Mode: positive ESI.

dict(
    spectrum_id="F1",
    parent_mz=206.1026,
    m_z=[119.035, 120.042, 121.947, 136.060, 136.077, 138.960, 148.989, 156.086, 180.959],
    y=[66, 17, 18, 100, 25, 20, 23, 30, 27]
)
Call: Fragment formulas: 136.060 C5H6N5+, 119.035 C5H3N4+. Likely 9-(tetrahydrofuryl)adenine, Nc1ncnc2c1ncn2C1CCCO1 (C9H11N5O, [M+H]+). Elutes at 137 s.
Possible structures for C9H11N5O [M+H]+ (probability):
  9-(tetrahydrofuryl)adenine, Nc1ncnc2c1ncn2C1CCCO1 (0.77)
  something else (0.23)

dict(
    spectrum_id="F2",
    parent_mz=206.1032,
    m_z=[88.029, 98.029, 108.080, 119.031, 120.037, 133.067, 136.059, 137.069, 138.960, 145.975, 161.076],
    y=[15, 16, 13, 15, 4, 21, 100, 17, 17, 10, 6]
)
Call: Tentative composition C9H12N5O+. Much of the strong signal is not assigned to this ion. Elutes at 140 s.

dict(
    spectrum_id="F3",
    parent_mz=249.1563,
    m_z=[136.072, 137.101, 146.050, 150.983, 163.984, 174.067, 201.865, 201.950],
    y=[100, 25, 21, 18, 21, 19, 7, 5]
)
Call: Composition C12H22N2NaO2+; not identified further. This scan alone may not settle the call. Much of the strong signal is not assigned to this ion. Elutes at 160 s.

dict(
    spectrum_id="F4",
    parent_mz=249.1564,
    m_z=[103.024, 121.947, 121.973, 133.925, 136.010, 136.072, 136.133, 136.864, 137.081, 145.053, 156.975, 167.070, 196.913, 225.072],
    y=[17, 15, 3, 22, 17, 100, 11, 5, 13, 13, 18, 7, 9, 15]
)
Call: Composition C12H22N2NaO2+; not identified further. This scan alone may not settle the call. Much of the strong signal is not assigned to this ion. Elutes at 161 s.

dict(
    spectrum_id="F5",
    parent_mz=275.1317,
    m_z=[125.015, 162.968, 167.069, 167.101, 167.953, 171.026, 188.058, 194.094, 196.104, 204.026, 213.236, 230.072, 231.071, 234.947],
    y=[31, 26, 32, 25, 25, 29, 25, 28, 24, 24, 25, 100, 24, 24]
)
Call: Losses from the precursor: C2H7N to 230.072. Main product ions: 230.072 C14H13ClN+, 125.015 C7H6Cl+. [M+H]+ of C16H19ClN2; best candidate, uncertain: chlorpheniramine, CN(C)CCC(c1ccc(Cl)cc1)c1ccccn1. Much of the strong signal is not assigned to this ion. Elutes at 170 s.

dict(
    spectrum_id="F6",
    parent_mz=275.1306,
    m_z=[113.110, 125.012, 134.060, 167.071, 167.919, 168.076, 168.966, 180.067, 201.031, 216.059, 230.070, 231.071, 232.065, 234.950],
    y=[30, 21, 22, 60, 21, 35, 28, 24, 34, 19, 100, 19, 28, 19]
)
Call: Losses from the precursor: C2H7N to 230.070. Composition C16H20ClN2+; not identified further. Much of the strong signal is not assigned to this ion. Elutes at 171 s.

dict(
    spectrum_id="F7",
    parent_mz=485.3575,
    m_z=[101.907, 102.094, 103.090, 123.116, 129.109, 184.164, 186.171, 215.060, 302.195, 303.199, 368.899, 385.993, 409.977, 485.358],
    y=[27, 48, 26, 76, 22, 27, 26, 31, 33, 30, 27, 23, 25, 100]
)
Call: Composition C26H49N2O6+; not identified further. This scan alone may not settle the call. Much of the strong signal is not assigned to this ion. Elutes at 172 s.

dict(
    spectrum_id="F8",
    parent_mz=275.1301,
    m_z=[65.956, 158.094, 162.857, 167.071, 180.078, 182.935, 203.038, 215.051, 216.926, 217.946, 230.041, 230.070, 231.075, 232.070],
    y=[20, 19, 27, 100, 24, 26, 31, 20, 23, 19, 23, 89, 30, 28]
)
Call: Losses from the precursor: C2H7N to 230.070. Fragments: 230.070 C14H13ClN+, 203.038 C11H8ClN2+. [M+H]+ of C16H19ClN2; best candidate, uncertain: chlorpheniramine, CN(C)CCC(c1ccc(Cl)cc1)c1ccccn1. Much of the strong signal is not assigned to this ion. Elutes at 175 s.

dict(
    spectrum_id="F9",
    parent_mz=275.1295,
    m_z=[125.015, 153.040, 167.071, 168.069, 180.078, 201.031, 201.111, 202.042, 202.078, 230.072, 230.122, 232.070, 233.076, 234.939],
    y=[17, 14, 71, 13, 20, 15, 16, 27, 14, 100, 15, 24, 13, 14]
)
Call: Losses from the precursor: C2H7N to 230.072. Fragments: 230.072 C14H13ClN+, 202.042 C12H9ClN+. [M+H]+ of C16H19ClN2; best candidate, uncertain: chlorpheniramine, CN(C)CCC(c1ccc(Cl)cc1)c1ccccn1. Elutes at 177 s.

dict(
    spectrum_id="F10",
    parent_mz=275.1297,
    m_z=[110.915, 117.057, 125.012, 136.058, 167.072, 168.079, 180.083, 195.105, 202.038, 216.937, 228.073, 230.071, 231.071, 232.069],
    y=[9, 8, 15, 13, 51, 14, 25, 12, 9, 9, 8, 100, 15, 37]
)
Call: Losses from the precursor: C2H7N to 230.071. Assigned ions: 230.071 C14H13ClN+, 168.079 C12H10N+. [M+H]+ of C16H19ClN2; best candidate, uncertain: chlorpheniramine, CN(C)CCC(c1ccc(Cl)cc1)c1ccccn1. Class: Pyridines and derivatives. Elutes at 185 s.
Possible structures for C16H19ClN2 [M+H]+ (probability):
  chlorpheniramine, CN(C)CCC(c1ccc(Cl)cc1)c1ccccn1 (0.58)
  CN(C)CCC(c1cccc(Cl)c1)c1ccccn1 (0.04)
  something else (0.38)

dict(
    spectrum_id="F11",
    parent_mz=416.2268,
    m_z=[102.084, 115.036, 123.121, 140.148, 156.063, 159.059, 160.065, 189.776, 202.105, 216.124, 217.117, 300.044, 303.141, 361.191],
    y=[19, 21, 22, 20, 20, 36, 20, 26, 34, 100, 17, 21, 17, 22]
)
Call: Composition C20H34NO8+; not identified further. This scan alone may not settle the call. Much of the strong signal is not assigned to this ion. Elutes at 190 s.

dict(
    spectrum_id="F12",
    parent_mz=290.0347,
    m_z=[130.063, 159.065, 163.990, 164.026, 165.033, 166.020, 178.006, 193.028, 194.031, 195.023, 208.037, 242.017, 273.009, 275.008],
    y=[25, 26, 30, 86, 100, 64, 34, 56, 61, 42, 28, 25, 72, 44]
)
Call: Fragments: 273.009 C10H10ClN2O3S+, 194.031 C5H9ClN3O3+, 166.020 C4H9ClN3S+, 165.033 C4H9N2O3S+. Likely Quinethazone, CCC1NC(=O)c2cc(S(N)(=O)=O)c(Cl)cc2N1 (C10H12ClN3O3S, [M+H]+). Elutes at 192 s.
Possible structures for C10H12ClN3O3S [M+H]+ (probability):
  Quinethazone, CCC1NC(=O)c2cc(S(N)(=O)=O)c(Cl)cc2N1 (0.78)
  CC1(C)NC(=O)c2cc(S(N)(=O)=O)c(Cl)cc2N1 (0.14)
  CCC1NC(=O)c2cc(SOON)c(Cl)cc2N1 (0.06)
  something else (0.02)

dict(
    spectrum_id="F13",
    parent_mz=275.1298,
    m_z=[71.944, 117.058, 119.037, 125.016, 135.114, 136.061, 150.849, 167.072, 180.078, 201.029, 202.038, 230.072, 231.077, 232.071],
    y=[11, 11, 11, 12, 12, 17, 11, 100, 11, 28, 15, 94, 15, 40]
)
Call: Losses from the precursor: C2H7N to 230.072. Main product ions: 230.072 C14H13ClN+, 125.016 C7H6Cl+, 119.037 C4H8ClN2+. [M+H]+ of C16H19ClN2; best candidate, uncertain: chlorpheniramine, CN(C)CCC(c1ccc(Cl)cc1)c1ccccn1. Class: Pyridines and derivatives. Elutes at 195 s.
Possible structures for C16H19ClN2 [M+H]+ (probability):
  chlorpheniramine, CN(C)CCC(c1ccc(Cl)cc1)c1ccccn1 (0.58)
  CN(C)CCC(c1cccc(Cl)c1)c1ccccn1 (0.14)
  something else (0.28)

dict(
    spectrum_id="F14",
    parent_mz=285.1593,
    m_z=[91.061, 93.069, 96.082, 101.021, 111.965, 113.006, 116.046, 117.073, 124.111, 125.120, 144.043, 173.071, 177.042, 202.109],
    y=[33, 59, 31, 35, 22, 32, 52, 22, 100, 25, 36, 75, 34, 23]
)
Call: Assigned ions: 173.071 C10H9N2O+, 144.043 C9H6NO+, 124.111 C8H14N+, 93.069 C7H9+. [M+H]+ of C17H20N2O2; a weak lead is tropisetron, CN1C2CCC1CC(OC(=O)c1c[nH]c3ccccc13)C2 or something close to it. Elutes at 198 s.
Possible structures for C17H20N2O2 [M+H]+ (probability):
  tropisetron, CN1C2CCC1CC(OC(=O)c1c[nH]c3ccccc13)C2 (0.35)
  CN1C2CCC1CC(OC(=O)C1C=Nc3ccccc31)C2 (0.28)
  CN1C2CCCC1(OC(=O)c1c[nH]c3ccccc13)CC2 (0.04)
  something else (0.33)

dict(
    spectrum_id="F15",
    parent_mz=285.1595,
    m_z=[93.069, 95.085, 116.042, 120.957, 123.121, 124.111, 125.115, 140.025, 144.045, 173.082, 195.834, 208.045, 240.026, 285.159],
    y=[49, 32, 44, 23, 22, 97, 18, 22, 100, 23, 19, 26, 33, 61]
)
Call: Peaks explained: 144.045 C9H6NO+, 124.111 C8H14N+, 93.069 C7H9+. [M+H]+ of C17H20N2O2; a weak lead is tropisetron, CN1C2CCC1CC(OC(=O)c1c[nH]c3ccccc13)C2 or something close to it. Much of the strong signal is not assigned to this ion. Elutes at 199 s.

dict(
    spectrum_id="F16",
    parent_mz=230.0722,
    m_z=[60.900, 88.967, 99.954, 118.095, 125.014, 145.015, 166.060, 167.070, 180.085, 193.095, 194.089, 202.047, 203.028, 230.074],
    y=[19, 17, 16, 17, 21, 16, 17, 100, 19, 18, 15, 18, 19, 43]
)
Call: Composition C14H13ClN+; not identified further. This scan alone may not settle the call. Much of the strong signal is not assigned to this ion. Elutes at 202 s.

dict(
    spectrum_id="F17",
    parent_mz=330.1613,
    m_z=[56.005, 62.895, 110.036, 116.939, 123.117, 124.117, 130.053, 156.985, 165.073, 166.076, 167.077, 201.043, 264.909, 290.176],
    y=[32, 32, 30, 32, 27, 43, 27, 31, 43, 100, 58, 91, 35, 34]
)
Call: Main product ions: 123.117 C9H15+, 110.036 C3H9ClNO+. Likely cloperastine, Clc1ccc(C(OCCN2CCCCC2)c2ccccc2)cc1 (C20H24ClNO, [M+H]+). Much of the strong signal is not assigned to this ion. Elutes at 211 s.

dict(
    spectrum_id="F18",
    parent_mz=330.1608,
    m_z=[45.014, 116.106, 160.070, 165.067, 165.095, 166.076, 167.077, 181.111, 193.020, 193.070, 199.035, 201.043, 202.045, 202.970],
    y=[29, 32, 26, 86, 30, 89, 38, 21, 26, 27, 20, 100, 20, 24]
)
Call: Composition C20H25ClNO+; not identified further. Much of the strong signal is not assigned to this ion. Elutes at 225 s.

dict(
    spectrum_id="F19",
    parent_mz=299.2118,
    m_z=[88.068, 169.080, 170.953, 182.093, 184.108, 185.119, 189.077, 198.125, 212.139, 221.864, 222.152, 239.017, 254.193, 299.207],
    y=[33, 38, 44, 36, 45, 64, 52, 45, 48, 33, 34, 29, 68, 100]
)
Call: Tentative composition C19H27N2O+. Another ion of the same compound would help confirm this. Much of the strong signal is not assigned to this ion. Elutes at 232 s.

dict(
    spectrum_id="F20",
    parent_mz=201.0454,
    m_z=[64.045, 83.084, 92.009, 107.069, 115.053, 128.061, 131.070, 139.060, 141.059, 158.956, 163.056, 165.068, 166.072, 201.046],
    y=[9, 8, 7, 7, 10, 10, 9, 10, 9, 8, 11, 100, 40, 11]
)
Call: Losses from the precursor: HCl to 165.068. Tentative composition C13H10Cl+. May be an in-source fragment. Elutes at 259 s.

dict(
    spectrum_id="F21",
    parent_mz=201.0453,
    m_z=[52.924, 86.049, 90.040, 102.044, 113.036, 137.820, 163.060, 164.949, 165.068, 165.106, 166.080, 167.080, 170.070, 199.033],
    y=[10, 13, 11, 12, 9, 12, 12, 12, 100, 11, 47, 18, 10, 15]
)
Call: Losses from the precursor: HCl to 165.068. Tentative composition C13H10Cl+. May be an in-source fragment. Much of the strong signal is not assigned to this ion. Elutes at 260 s.

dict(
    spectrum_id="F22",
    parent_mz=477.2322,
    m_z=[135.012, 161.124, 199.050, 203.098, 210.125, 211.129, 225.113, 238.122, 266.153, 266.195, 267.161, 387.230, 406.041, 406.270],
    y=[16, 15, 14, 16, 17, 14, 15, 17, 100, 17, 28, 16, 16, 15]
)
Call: Peaks explained: 267.161 C15H24ClN2+, 266.153 C18H20NO+. [M+H]+ of C29H33ClN2O2; best candidate, uncertain: Loperamide, CN(C)C(=O)C(CCN1CCC(O)(c2ccc(Cl)cc2)CC1)(c1ccccc1)c1ccccc1. Elutes at 262 s.
Possible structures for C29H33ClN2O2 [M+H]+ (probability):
  Loperamide, CN(C)C(=O)C(CCN1CCC(O)(c2ccc(Cl)cc2)CC1)(c1ccccc1)c1ccccc1 (0.58)
  CN(C)C(=O)C(CCN1CCC(c2ccc(Cl)c(O)c2)CC1)(c1ccccc1)c1ccccc1 (in silico) (0.03)
  something else (0.39)

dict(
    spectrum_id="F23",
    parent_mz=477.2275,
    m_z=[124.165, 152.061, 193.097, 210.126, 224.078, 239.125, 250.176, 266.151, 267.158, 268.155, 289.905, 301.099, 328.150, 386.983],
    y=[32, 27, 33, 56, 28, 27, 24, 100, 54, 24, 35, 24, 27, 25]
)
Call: [M+H]+ of C29H33ClN2O2; best candidate, uncertain: Loperamide, CN(C)C(=O)C(CCN1CCC(O)(c2ccc(Cl)cc2)CC1)(c1ccccc1)c1ccccc1. Much of the strong signal is not assigned to this ion. Elutes at 266 s.

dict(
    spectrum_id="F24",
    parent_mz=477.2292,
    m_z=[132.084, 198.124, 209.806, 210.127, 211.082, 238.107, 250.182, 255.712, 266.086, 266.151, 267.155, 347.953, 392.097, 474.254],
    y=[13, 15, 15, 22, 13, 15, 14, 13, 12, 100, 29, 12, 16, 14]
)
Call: Fragments: 266.151 C18H20NO+, 250.182 C15H24NO2+. [M+H]+ of C29H33ClN2O2; best candidate, uncertain: Loperamide, CN(C)C(=O)C(CCN1CCC(O)(c2ccc(Cl)cc2)CC1)(c1ccccc1)c1ccccc1. Class: Benzene and substituted derivatives. Elutes at 267 s.
Possible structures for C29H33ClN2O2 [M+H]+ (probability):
  Loperamide, CN(C)C(=O)C(CCN1CCC(O)(c2ccc(Cl)cc2)CC1)(c1ccccc1)c1ccccc1 (0.58)
  something else (0.42)

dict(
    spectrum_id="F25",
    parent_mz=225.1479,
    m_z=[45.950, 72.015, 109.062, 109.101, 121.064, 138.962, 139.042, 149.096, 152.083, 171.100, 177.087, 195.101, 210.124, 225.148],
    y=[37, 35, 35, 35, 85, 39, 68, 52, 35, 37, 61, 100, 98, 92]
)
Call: Fragments: 195.101 C11H15O3+, 149.096 C10H13O+, 121.064 C8H9O+. Tentative composition C13H21O3+. Much of the strong signal is not assigned to this ion. Elutes at 284 s.

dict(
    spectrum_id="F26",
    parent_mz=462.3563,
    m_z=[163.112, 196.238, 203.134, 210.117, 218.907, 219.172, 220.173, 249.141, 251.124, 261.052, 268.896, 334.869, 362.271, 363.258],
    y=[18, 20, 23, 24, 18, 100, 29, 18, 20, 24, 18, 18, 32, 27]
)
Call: Fragments: 362.271 C22H36NO3+, 251.124 C14H19O4+, 219.172 C15H23O+, 163.112 C11H15O+. Tentative composition C28H48NO4+. Much of the strong signal is not assigned to this ion. Elutes at 285 s.

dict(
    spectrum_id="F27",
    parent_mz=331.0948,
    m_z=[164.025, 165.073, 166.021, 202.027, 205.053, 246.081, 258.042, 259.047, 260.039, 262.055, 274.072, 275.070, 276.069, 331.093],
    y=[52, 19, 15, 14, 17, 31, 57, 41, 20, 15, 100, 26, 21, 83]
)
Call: Fragment formulas: 274.072 C14H13ClN3O+, 258.042 C13H9ClN3O+, 246.081 C13H13ClN3+. [M+H]+ of C16H15ClN4O2; best candidate, uncertain: 8-(3-chlorostyryl)caffeine, Cn1c(=O)c2c(nc(C=Cc3cccc(Cl)c3)n2C)n(C)c1=O. Class: Imidazopyrimidines. Elutes at 295 s.
Possible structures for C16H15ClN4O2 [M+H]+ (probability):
  8-(3-chlorostyryl)caffeine, Cn1c(=O)c2c(nc(C=Cc3cccc(Cl)c3)n2C)n(C)c1=O (0.59)
  Cn1c(=O)c2nc(C=Cc3cccc(Cl)c3)n(C)c2n(C)c1=O (0.08)
  Cn1c(=O)c2c(nc(C=Cc3ccc(Cl)cc3)n2C)n(C)c1=O (0.08)
  something else (0.25)

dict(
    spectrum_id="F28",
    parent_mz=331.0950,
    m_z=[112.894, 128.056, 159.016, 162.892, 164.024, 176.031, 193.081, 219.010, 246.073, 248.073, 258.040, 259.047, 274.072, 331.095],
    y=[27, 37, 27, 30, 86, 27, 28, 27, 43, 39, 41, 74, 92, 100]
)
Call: Assigned ions: 274.072 C14H13ClN3O+, 258.040 C13H9ClN3O+. Likely 8-(3-chlorostyryl)caffeine, Cn1c(=O)c2c(nc(C=Cc3cccc(Cl)c3)n2C)n(C)c1=O (C16H15ClN4O2, [M+H]+). Elutes at 297 s.
Possible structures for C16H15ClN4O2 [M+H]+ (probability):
  8-(3-chlorostyryl)caffeine, Cn1c(=O)c2c(nc(C=Cc3cccc(Cl)c3)n2C)n(C)c1=O (0.79)
  something else (0.21)

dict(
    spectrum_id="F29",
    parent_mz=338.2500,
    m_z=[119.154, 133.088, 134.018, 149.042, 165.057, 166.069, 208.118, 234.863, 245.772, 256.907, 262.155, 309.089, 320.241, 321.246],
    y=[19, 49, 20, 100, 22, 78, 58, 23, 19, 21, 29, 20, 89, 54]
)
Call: Fragments: 320.241 C20H34NS+, 166.069 C9H12NS+, 149.042 C9H9S+. [M+H]+ of C20H35NOS; best candidate, uncertain: suloctidil, CCCCCCCCNC(C)C(O)c1ccc(SC(C)C)cc1. Elutes at 299 s.
Possible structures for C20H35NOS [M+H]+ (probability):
  suloctidil, CCCCCCCCNC(C)C(O)c1ccc(SC(C)C)cc1 (0.58)
  something else (0.42)

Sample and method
Mass spectrometer: maXis
Run type: standard
Dose: 10 µM
Extract: methanol
Project: NIH Pharmacologically Active Library
